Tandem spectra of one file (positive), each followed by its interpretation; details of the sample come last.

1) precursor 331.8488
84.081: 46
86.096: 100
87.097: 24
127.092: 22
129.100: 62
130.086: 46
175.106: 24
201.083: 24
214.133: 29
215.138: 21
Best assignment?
By mass alone: 86.096 C5H12N+, 84.081 C5H10N+. Formula: undetermined. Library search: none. Eluted at 1.3 min.

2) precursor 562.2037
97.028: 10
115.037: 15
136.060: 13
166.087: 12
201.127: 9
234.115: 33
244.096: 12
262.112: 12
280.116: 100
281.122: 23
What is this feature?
By mass alone: 166.087 C9H12NO2+. Formula: undetermined. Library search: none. Eluted at 1.4 min.

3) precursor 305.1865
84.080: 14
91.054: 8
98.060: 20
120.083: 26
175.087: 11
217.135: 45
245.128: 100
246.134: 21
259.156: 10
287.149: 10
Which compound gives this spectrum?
Ion C17H25N2O3+, likely [M+H]+ of C17H24N2O3; structure open. (p = 0.79). Eluted at 2.0 min.

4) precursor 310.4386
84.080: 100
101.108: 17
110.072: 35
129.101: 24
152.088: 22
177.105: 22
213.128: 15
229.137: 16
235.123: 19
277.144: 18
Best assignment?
By mass alone: 101.108 C5H13N2+, 84.080 C5H10N+. Formula: undetermined. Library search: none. Eluted at 2.2 min.

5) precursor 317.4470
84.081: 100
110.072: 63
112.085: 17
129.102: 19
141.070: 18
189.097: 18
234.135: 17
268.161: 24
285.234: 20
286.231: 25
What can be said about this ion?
By mass alone: 84.081 C5H10N+. Formula: undetermined. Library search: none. Eluted at 2.2 min.

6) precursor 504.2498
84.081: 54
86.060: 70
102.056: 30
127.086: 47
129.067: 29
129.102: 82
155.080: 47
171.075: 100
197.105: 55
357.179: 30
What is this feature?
By mass alone: 102.056 C4H8NO2+, 86.060 C4H8NO+, 84.081 C5H10N+. Formula: undetermined. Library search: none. Eluted at 2.3 min.

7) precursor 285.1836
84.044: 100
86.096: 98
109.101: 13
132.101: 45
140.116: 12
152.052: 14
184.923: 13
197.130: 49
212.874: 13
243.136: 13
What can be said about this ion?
Mass differences fit C3H6 to 243.136. By mass alone: 109.101 C8H13+, 86.096 C5H12N+, 84.044 C4H6NO+. Formula: undetermined. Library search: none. Eluted at 3.5 min.

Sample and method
Instrument: maXis
Time: 72 h anaerobic incubation
Method: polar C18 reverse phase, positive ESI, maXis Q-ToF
Extract: methanol
Run type: medium control
Strain: Peptoniphilus sp. F0131
Medium: fecal culture medium with bile salts
Title: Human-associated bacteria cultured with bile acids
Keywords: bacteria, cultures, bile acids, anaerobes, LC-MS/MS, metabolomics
